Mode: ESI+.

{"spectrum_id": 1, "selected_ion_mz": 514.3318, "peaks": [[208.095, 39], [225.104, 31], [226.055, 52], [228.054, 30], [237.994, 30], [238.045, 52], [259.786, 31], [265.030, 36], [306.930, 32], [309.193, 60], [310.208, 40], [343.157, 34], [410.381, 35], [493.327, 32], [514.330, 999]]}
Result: Tentative composition C25H50NNaO6P+. This scan alone may not settle the call. Eluted at 6.8 min.

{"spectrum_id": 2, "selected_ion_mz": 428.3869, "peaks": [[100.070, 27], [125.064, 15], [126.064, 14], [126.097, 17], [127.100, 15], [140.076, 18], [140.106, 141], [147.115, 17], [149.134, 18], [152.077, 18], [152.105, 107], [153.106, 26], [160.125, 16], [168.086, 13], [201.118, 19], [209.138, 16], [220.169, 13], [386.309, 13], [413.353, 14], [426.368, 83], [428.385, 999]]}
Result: Tentative composition C29H50NO+. This scan alone may not settle the call. Estimated probability 0.81. Eluted at 6.8 min.
Possible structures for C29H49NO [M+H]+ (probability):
CC(C)CCCC(C)C1CCC2C3CCC4=CC(=NO)C(C)(C)CC4(C)C3CCC12C 21%
CCC1C=C2N(C)C(=O)CCC2(C)C2CCC3(C)C(C(C)CCCC(C)C)CCC3C12 8%
CCCC1C=C2NC(=O)CCC2(C)C2CCC3(C)C(C(C)CCCC(C)C)CCC3C12 7%
other 64%

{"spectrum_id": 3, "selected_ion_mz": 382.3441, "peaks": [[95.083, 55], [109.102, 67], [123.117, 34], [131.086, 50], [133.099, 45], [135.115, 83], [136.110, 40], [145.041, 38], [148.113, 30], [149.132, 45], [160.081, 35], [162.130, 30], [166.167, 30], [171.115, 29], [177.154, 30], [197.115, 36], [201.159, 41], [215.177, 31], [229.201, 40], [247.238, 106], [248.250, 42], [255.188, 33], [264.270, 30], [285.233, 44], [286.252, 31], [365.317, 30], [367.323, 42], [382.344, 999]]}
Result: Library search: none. Formula candidates: C27H44N+, score 0.76; C22H44N3O2+, score 0.19. Under C27H44N+: peaks explained: 247.238 C18H31+, 135.115 C10H15+. Losses from the precursor: NH3 to 365.317. Eluted at 6.9 min.

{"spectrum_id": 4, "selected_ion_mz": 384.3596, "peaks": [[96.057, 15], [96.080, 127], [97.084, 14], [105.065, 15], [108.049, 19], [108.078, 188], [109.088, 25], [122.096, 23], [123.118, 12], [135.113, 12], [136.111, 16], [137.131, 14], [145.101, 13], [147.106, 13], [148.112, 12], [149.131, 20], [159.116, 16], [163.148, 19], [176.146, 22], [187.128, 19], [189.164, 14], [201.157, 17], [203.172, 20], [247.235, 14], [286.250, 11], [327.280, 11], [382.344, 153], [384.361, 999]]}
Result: Assigned ions: 163.148 C12H19+, 159.116 C12H15+, 149.131 C11H17+, 136.111 C9H14N+, 122.096 C8H12N+, 96.080 C6H10N+. Likely formula C27H45N ([M+H]+, ion C27H46N+). Eluted at 7.0 min.

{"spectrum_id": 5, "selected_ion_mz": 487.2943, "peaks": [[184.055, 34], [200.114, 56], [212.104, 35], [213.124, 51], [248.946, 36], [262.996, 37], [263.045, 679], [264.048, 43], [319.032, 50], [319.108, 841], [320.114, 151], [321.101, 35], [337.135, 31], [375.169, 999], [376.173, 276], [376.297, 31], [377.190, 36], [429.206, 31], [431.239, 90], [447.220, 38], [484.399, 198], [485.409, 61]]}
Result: Tentatively CC(C)(C)c1cc2c(c(C(C)(C)C)c1)OP(=O)(O)Oc1c(cc(C(C)(C)C)cc1C(C)(C)C)C2 (C29H43O4P, [M+H]+). This scan alone may not settle the call. Estimated probability 0.53. Eluted at 7.1 min.
Possible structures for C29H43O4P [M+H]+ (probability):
CC(C)(C)c1cc2c(c(C(C)(C)C)c1)OP(=O)(O)Oc1c(cc(C(C)(C)C)cc1C(C)(C)C)C2 53%
other 47%

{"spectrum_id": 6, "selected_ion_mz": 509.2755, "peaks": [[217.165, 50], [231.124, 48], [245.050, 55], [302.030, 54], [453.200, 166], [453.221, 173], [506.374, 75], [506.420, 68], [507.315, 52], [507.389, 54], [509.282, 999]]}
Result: Tentative composition C29H43NaO4P+. Another ion of the same compound would help confirm this. Eluted at 7.1 min.

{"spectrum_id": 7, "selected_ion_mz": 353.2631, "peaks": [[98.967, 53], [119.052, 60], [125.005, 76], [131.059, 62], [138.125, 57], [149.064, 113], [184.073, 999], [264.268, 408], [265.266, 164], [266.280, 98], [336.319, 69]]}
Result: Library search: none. Formula candidates: C20H37N2OS+, score 0.18. Eluted at 7.2 min.

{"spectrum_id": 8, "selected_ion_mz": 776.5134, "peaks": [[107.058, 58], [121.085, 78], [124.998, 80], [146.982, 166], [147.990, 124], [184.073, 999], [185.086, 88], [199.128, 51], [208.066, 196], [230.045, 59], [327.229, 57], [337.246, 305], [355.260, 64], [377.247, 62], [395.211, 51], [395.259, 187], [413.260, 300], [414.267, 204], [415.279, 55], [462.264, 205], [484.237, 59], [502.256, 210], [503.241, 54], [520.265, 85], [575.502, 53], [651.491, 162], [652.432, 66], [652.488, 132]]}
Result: A weak lead: PC 36:6;O, C44H76NO9P, [M+H-H2O]+. This scan alone may not settle the call. Estimated probability 0.64. Eluted at 7.6 min.

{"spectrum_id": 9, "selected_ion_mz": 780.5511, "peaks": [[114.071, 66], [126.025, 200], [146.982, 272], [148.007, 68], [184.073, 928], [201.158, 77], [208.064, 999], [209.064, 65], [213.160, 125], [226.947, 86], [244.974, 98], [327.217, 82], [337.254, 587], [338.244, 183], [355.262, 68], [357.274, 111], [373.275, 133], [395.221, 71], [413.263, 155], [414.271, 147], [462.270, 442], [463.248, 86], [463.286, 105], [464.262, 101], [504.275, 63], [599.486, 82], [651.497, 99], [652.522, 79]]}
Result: Main product ions: 462.270 C26H41NO4P+, 213.160 C16H21+, 146.982 C4H4O4P+. Tentative composition C44H79NO8P+. Estimated probability 0.59. Eluted at 7.7 min.

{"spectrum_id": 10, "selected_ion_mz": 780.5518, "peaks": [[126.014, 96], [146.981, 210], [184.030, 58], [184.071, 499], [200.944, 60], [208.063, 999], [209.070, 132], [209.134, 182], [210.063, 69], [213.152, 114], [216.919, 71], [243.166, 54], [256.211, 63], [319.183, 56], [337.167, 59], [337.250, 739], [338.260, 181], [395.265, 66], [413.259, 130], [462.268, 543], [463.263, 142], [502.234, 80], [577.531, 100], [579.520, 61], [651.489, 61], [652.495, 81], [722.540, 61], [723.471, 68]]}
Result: Fragments: 722.540 C42H77NO6P+, 209.134 C16H17+, 184.071 C5H15NO4P+. Tentative composition C44H79NO8P+. Estimated probability 0.59. Eluted at 7.8 min.

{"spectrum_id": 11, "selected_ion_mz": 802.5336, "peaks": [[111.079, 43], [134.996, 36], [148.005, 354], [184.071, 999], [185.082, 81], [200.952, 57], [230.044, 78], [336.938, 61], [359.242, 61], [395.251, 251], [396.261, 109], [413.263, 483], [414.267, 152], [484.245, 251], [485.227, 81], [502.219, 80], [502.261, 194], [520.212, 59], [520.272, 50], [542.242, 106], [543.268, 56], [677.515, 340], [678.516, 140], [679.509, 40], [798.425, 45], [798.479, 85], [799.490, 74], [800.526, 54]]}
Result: Tentative composition C44H78NNaO8P+. This scan alone may not settle the call. Estimated probability 0.77. Eluted at 7.8 min.

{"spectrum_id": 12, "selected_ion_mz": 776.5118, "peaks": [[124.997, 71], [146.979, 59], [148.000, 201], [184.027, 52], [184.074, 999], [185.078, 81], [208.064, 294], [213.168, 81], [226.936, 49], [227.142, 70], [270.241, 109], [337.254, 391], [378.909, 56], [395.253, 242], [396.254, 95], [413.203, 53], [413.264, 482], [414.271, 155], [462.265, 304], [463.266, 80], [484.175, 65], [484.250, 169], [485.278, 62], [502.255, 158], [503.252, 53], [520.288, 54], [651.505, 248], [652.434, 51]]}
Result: A weak lead: PC 36:6;O, C44H76NO9P, [M+H-H2O]+. This scan alone may not settle the call. Estimated probability 0.70. Eluted at 7.8 min.

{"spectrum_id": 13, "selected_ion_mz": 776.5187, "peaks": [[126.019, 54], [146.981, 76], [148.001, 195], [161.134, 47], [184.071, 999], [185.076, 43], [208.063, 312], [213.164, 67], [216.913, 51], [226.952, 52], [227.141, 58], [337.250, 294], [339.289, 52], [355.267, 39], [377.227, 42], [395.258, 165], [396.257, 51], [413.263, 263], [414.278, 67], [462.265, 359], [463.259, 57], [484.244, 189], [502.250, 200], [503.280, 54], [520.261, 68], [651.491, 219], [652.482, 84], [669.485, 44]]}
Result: Main product ions: 502.250 C24H41NO8P+, 462.265 C22H41NO7P+, 184.071 C5H15NO4P+. Likely formula C44H76NO9P ([M+H-H2O]+, ion C44H75NO8P+). Estimated probability 0.76. Eluted at 7.8 min.

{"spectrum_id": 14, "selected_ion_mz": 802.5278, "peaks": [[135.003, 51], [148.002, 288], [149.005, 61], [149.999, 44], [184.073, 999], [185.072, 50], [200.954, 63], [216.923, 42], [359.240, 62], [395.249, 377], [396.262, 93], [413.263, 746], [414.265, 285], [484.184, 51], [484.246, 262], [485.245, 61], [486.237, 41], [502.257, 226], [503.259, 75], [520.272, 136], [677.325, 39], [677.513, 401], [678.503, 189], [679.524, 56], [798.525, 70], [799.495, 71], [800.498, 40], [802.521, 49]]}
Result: Tentative composition C44H78NNaO8P+. Another ion of the same compound would help confirm this. Estimated probability 0.67. Eluted at 8.2 min.

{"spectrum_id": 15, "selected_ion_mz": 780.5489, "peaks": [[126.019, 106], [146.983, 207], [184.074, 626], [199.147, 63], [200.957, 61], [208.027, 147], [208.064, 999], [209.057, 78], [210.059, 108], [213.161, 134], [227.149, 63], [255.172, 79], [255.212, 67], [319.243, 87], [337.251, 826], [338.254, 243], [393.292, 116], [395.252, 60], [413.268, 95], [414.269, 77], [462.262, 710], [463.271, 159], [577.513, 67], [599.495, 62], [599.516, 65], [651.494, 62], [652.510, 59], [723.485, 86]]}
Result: A weak lead: PC 36:5, C44H78NO8P, [M+H]+. This scan alone may not settle the call. Estimated probability 0.63. Eluted at 8.3 min.

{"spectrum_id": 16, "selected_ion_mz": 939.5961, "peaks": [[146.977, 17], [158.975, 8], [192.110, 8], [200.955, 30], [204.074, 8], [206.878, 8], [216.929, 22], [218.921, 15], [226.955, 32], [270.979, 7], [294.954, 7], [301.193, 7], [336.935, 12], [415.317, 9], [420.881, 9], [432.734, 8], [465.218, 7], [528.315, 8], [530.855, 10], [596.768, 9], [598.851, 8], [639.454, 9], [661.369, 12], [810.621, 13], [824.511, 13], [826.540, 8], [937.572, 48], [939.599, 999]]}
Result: Tentative composition C51H88O13P+. This scan alone may not settle the call. Eluted at 8.7 min.

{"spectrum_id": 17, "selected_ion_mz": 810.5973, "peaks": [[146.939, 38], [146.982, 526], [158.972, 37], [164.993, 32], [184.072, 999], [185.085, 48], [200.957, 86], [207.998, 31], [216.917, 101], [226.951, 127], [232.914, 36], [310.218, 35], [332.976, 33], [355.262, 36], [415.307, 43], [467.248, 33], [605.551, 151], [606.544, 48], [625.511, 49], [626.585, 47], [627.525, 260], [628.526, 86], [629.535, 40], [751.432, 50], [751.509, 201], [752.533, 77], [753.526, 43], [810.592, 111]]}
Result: Assigned ions: 626.585 C42H76NO2+, 606.544 C38H72NO4+, 605.551 C39H73O4+, 184.072 C5H15NO4P+, 146.982 C4H4O4P+. Probably PC 38:4, C46H84NO8P, as [M+H]+. Estimated probability 0.76. Eluted at 8.7 min.

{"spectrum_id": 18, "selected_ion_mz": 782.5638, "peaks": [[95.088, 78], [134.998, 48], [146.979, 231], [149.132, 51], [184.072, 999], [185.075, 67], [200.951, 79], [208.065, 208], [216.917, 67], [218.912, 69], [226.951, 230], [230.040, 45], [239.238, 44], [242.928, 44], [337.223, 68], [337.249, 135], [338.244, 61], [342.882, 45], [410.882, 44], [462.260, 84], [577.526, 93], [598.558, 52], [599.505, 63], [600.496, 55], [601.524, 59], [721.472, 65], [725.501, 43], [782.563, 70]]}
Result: Main product ions: 600.496 C38H66NO4+, 599.505 C39H67O4+, 462.260 C22H41NO7P+, 230.040 C5H13NO7P+, 184.072 C5H15NO4P+, 149.132 C11H17+. Probably PC 36:4, C44H80NO8P, as [M+H]+. Estimated probability 0.89. Eluted at 8.7 min.

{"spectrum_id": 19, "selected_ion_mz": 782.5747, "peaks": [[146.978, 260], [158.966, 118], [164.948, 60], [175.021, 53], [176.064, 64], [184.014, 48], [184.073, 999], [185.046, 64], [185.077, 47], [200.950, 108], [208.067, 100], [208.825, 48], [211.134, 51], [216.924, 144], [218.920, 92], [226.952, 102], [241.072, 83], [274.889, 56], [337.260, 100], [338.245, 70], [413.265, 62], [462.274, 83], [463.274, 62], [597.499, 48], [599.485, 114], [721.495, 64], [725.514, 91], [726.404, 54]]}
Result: Probably PC 36:4, C44H80NO8P, as [M+H]+. This scan alone may not settle the call. Estimated probability 0.76. Eluted at 8.8 min.

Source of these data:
Source given for the study: animalia
MS platform: maXis
Preparation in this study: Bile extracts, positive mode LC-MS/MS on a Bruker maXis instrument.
Method: positive mode LC-MS/MS, maXis
Material: bile
Title: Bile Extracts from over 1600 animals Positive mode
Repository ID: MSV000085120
